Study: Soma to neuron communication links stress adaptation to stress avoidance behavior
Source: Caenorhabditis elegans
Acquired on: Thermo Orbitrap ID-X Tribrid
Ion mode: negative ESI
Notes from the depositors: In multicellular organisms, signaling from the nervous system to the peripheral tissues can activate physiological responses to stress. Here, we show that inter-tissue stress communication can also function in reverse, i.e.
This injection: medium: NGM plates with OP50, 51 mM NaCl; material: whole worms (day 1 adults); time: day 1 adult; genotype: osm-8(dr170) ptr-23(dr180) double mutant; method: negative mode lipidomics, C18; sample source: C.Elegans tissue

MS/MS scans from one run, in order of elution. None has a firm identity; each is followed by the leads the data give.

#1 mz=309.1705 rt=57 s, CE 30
BIG PEAKS: 59.0140 [C2H3O2-], 99.0086 [C4H3O3-], 209.1543 [C13H21O2-], 309.1708 [precursor].
Annotation: Ion formula probably C17H25O5-. (p = 0.54)

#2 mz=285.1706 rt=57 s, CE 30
BIG PEAKS: 59.0139 [C2H3O2-]. MID-SIZE PEAKS: 87.0088 [C3H3O3-], 88.9206, 102.9789, 213.8004, 225.0079, 267.1979, 285.1716 [precursor].
Annotation: C15H25O5-; most likely C15H26O5 as [M-H]-. No structure assigned. A better scan would help confirm this. (p = 0.74) The spectrum may be mixed.

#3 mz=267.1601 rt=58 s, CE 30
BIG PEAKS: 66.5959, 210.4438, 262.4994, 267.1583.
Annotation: Ion formula probably C15H23O4-. A better scan would help confirm this. The spectrum may be mixed.

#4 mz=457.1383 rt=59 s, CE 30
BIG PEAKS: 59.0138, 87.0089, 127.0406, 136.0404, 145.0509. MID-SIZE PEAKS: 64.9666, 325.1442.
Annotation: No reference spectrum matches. No confident formula. The spectrum may be mixed.

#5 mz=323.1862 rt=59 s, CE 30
BIG PEAKS: 59.0138 [C2H3O2-]. MID-SIZE PEAKS: 56.6699, 72.9841, 299.6096.
Annotation: Composition C18H27O5-; not identified further. A better scan would help confirm this. (p = 0.92)

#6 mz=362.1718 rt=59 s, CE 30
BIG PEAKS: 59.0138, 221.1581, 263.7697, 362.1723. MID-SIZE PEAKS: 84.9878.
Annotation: Ion formula probably C18H24N3O5-. A better scan would help confirm this.

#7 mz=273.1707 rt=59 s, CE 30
BIG PEAKS: 59.0138 [C2H3O2-], 87.0086 [C3H3O3-], 213.0773. MID-SIZE PEAKS: 73.0296 [C3H5O2-], 115.0760 [C6H11O2-], 125.0975 [C8H13O-], 137.8260.
Annotation: C14H25O5-; most likely C13H24O3 as [M+HCOO]-. No structure assigned. (p = 0.77) The spectrum may be mixed.

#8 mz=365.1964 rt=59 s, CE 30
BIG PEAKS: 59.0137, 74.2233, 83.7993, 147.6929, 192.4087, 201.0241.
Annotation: Ion formula probably C20H29O6-. Some main peaks are unassigned, so the spectrum may be mixed.

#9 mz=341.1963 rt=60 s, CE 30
BIG PEAKS: 59.0139 [C2H3O2-], 87.0082 [C3H3O3-]. MID-SIZE PEAKS: 297.1841.
Annotation: Ion formula probably C18H29O6-. (p = 0.72) The spectrum may be mixed.

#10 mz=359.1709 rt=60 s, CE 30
BIG PEAKS: 59.0138 [C2H3O2-], 342.9621. MID-SIZE PEAKS: 73.0298 [C3H5O2-], 87.0085 [C3H3O3-], 143.0725, 217.0061, 268.9443, 299.0268, 306.1489.
Annotation: Composition C17H27O8-; not identified further. A better scan would help confirm this. (p = 0.97) The spectrum may be mixed.

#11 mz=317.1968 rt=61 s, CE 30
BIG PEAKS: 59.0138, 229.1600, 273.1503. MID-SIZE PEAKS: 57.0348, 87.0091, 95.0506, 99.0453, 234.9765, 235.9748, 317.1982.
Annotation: Ion formula probably C16H29O6-. The spectrum may be mixed.

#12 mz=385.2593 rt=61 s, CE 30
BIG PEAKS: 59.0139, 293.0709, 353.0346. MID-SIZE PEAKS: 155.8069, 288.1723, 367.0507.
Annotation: Composition C21H37O6-; not identified further. A better scan would help confirm this. Some main peaks are unassigned, so the spectrum may be mixed. The spectrum may be mixed.

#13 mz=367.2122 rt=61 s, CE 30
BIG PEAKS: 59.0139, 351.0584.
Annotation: Composition C20H31O6-; not identified further. This ion alone may not settle the call. The spectrum may be mixed.

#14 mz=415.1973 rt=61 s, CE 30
BIG PEAKS: 59.0138 [C2H3O2-]. MID-SIZE PEAKS: 87.0087 [C3H3O3-], 138.8207, 176.8207, 236.7492.
Annotation: Ion formula probably C20H31O9-. (p = 0.61) The spectrum may be mixed.

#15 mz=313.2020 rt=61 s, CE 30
BIG PEAKS: 59.0138 [C2H3O2-], 143.9018, 295.0690. MID-SIZE PEAKS: 57.0346 [C3H5O-], 79.9575, 87.0089 [C3H3O3-].
Annotation: Ion formula probably C17H29O5-. A better scan would help confirm this. (p = 0.89) The spectrum may be mixed.

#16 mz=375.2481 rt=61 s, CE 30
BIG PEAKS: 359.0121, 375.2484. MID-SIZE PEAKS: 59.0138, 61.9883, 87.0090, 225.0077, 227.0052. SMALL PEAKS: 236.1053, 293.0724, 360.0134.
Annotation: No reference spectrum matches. No confident formula. The spectrum may be mixed.

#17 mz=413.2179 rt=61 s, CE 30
BIG PEAKS: 59.0139 [C2H3O2-], 77.7152, 105.5947, 310.0820.
Annotation: Ion formula probably C21H33O8-. A better scan would help confirm this. (p = 0.89) The spectrum may be mixed.

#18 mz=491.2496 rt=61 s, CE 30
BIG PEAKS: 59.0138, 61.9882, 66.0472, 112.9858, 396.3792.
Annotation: Ion formula probably C23H39O11-. This ion alone may not settle the call. Some main peaks are unassigned, so the spectrum may be mixed. The spectrum may be mixed.

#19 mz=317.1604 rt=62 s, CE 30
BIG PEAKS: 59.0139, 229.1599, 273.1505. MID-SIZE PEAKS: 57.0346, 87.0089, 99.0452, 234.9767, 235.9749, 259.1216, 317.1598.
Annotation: Composition C15H25O7-; not identified further. A better scan would help confirm this. Some main peaks are unassigned, so the spectrum may be mixed. The spectrum may be mixed.

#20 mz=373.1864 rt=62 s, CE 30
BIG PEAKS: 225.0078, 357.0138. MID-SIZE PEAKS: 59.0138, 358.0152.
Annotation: Ion formula probably C18H29O8-. This ion alone may not settle the call. Some main peaks are unassigned, so the spectrum may be mixed. The spectrum may be mixed.

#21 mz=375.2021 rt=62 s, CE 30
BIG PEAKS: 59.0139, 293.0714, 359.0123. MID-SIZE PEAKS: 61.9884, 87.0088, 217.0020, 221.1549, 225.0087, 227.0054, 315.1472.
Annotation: Composition C18H31O8-; not identified further. This ion alone may not settle the call. The spectrum may be mixed.

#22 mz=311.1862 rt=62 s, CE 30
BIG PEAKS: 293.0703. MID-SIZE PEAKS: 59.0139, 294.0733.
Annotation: Ion formula probably C17H27O5-. This ion alone may not settle the call. Some main peaks are unassigned, so the spectrum may be mixed. The spectrum may be mixed.

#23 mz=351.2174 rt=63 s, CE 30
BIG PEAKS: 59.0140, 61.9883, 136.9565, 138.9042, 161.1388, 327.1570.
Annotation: Ion formula probably C20H31O5-. Some main peaks are unassigned, so the spectrum may be mixed.

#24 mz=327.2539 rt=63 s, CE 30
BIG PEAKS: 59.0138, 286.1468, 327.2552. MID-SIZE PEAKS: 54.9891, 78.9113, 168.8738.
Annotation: Composition C19H35O4-; not identified further. The spectrum may be mixed.

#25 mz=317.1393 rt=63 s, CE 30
BIG PEAKS: 59.0138 [C2H3O2-], 229.1597 [C16H21O-], 273.1494 [C17H21O3-]. MID-SIZE PEAKS: 57.0347 [C3H5O-], 87.0087 [C3H3O3-], 87.0454 [C4H7O2-], 99.0453 [C5H7O2-], 113.0610 [C6H9O2-], 229.1857, 235.9752.
Annotation: Ion formula probably C18H21O5-. (p = 0.85) The spectrum may be mixed.

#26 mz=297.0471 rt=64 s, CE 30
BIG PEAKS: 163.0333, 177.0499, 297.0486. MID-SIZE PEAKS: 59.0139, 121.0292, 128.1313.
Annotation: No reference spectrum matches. No confident formula. The spectrum may be mixed.

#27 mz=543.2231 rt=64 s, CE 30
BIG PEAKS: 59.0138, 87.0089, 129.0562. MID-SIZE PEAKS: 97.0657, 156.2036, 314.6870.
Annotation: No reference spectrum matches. Ranked ion formulas (unconfirmed): C29H35O10-, score 0.88. Top candidate: [M-H]- of C29H36O10. Under C29H35O10-: fragments: 129.0562 C6H9O3-, 97.0657 C6H9O-, 87.0089 C3H3O3-, 59.0138 C2H3O2-.

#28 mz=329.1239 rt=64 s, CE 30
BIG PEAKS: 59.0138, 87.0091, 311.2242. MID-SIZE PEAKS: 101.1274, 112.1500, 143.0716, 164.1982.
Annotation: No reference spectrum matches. No confident formula. The spectrum may be mixed.

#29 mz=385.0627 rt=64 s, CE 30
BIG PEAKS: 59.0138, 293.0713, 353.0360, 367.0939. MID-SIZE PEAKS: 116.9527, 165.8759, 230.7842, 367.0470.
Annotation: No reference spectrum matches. No confident formula. Precursor loses CH4O to 353.0360. The spectrum may be mixed.

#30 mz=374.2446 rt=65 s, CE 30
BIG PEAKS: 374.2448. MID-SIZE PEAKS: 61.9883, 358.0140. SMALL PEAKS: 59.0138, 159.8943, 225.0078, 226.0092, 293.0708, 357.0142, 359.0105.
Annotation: Likely magnesium adduct ion: MgC17H38N2O3S-. (p = 0.55)

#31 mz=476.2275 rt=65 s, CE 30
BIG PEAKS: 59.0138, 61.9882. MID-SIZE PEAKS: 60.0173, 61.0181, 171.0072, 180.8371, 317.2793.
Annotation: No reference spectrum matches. No confident formula.

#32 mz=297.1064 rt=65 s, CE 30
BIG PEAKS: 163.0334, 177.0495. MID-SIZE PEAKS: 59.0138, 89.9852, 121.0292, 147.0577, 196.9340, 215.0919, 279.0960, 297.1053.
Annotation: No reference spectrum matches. Ranked ion formulas (unconfirmed): C17H17N2OS-, score 0.69. Top candidate: [M-H]- of C17H18N2OS. Under C17H17N2OS-: fragments: 279.0960 C17H15N2S-, 177.0495 C9H9N2S-, 163.0334 C8H7N2S-. The spectrum may be mixed.

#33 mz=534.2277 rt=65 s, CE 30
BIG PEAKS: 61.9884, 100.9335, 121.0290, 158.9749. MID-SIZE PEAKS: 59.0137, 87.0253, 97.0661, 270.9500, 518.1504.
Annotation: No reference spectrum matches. No confident formula.

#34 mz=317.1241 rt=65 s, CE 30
BIG PEAKS: 59.0138 [C2H3O2-], 87.0090 [C3H3O3-], 99.0452 [C5H7O2-], 229.1600, 273.1500. MID-SIZE PEAKS: 97.0660 [C6H9O-], 113.0605 [C6H9O2-], 115.0776, 234.9765, 235.9751.
Annotation: Ion formula probably C14H21O8-. A better scan would help confirm this. (p = 0.82) The spectrum may be mixed.
